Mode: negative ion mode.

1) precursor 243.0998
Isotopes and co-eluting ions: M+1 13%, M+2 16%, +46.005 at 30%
65.013 574 C3HN2-
65.997 404
82.040 988 C3H4N3-
83.024 999
92.024 419 C4H2N3-
106.040 862 C5H4N3-
121.050 382
132.056 625 C7H6N3-
133.040 556 C7H5N2O-
147.066 441 C7H7N4-
148.051 438 C7H6N3O-
160.051 699 C8H6N3O-
173.082 555 C9H9N4-
174.065 540 C7H6N6-•
189.078 503 C9H9N4O-
201.078 517 C10H9N4O-
216.090 604
243.100 629 C11H11N6O- precursor
Assignment: Best ion formula, uncertain: C11H11N6O-. Observed at 10.0 min.

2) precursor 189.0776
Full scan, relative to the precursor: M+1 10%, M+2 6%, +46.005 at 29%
65.013 378 C3HN2-
65.997 304
82.040 470 C3H4N3-
83.024 233 C3H3N2O-
91.029 248 C5H3N2-
105.044 289 C6H5N2-
106.040 714 C5H4N3-
107.024 275 C5H3N2O-
120.055 370 C6H6N3-
121.039 305 C6H5N2O-
132.055 245 C7H6N3-
135.055 259 C7H7N2O-
146.071 223 C8H8N3-
147.055 242 C8H7N2O-
147.067 679 C7H7N4-
148.050 660 C7H6N3O-
162.066 999 C8H8N3O-
189.077 817 C9H9N4O- precursor
Assignment: Best ion formula, uncertain: C9H9N4O-. Another ion of the same compound would help confirm this. Observed at 10.0 min.

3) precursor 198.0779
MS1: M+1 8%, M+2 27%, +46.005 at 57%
65.013 240
89.013 59
91.029 86 C5H3N2-
105.044 95
106.040 195 C5H4N3-
116.024 48
118.040 62 C6H4N3-
129.045 75 C8H5N2-
130.040 122 C7H4N3-
132.056 54 C7H6N3-
144.056 228 C8H6N3-
145.052 49 C7H5N4-
156.056 262 C9H6N3-
157.051 265 C8H5N4-
158.059 108 C8H6N4-•
171.030 54
171.067 999 C9H7N4-
198.079 359 C10H8N5- precursor
Assignment: Best ion formula, uncertain: C10H8N5-. Observed at 9.9 min.

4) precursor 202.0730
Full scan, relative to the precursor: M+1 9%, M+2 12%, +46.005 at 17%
65.013 318 C3HN2-
65.997 200 C3NO-
82.040 373 C3H4N3-
93.045 142 C5H5N2-
106.040 327 C5H4N3-
121.051 197 C5H5N4-
124.051 149 C5H6N3O-
132.056 424 C7H6N3-
133.040 303 C7H5N2O-
133.051 163 C6H5N4-
134.035 275 C6H4N3O-
147.067 156 C7H7N4-
148.051 338 C7H6N3O-
159.067 148 C8H7N4-
160.050 240
162.053 285 C7H6N4O-•
175.062 999 C8H7N4O-
202.074 531 C9H8N5O- precursor
Assignment: Best ion formula, uncertain: C9H8N5O-. Observed at 10.0 min.

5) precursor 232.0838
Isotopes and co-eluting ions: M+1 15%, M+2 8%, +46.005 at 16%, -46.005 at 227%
65.013 383
65.997 341
82.040 841 C3H4N3-
83.024 999
106.040 333 C5H4N3-
109.039 336 C5H5N2O-
118.041 321 C6H4N3-
120.056 326 C6H6N3-
132.056 462 C7H6N3-
134.035 472 C6H4N3O-
136.051 418 C6H6N3O-
137.035 337 C6H5N2O2-
148.050 410 C7H6N3O-
162.066 405 C8H8N3O-
163.062 398 C7H7N4O-
175.062 335 C8H7N4O-
205.072 773 C9H9N4O2-
232.082 371 C10H10N5O2- precursor
Assignment: Best ion formula, uncertain: C10H10N5O2-. A better scan would help confirm this. Observed at 10.0 min.

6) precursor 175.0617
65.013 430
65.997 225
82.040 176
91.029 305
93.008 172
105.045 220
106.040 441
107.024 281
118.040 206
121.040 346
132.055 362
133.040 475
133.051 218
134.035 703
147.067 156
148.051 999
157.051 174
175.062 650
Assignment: Best ion formula, uncertain: C7H11O5-. Much of the strong signal is not assigned to this ion. The spectrum may be mixed. Observed at 10.0 min.

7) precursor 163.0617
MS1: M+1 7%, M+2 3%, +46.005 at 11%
65.013 133 C3HN2-
65.997 71 C3NO-
66.009 92
81.045 115 C4H5N2-
82.040 615 C3H4N3-
83.024 99 C3H3N2O-
91.029 56 C5H3N2-
95.060 61 C5H7N2-
97.039 78 C4H5N2O-
106.040 78 C5H4N3-
109.040 73 C5H5N2O-
120.056 169 C6H6N3-
121.040 270 C6H5N2O-
121.051 999 C5H5N4-
122.035 88 C5H4N3O-
136.050 548 C6H6N3O-
146.035 133 C7H4N3O-
163.062 407 C7H7N4O- precursor
Assignment: Best ion formula, uncertain: C7H7N4O-. The call may need more than this one scan. Observed at 10.0 min.

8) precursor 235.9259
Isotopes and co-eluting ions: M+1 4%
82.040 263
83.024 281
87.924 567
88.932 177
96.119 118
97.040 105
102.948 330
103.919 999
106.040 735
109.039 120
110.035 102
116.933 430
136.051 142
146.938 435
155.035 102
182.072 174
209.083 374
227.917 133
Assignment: Reads as inorganic or metal-containing ion. A better scan would help confirm this. Observed at 10.0 min.

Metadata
Organism or sample type: Homo sapiens
Acquired on: Thermo Q Exactive HF hybrid Orbitrap
Study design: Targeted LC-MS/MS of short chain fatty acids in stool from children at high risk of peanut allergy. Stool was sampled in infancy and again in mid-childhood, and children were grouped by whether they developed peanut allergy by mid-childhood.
Clinical group: no peanut allergy
Time: mid-childhood
Method: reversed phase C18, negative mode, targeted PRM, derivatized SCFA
Material: stool
Sample: treatment: control_mid-childhood
Study: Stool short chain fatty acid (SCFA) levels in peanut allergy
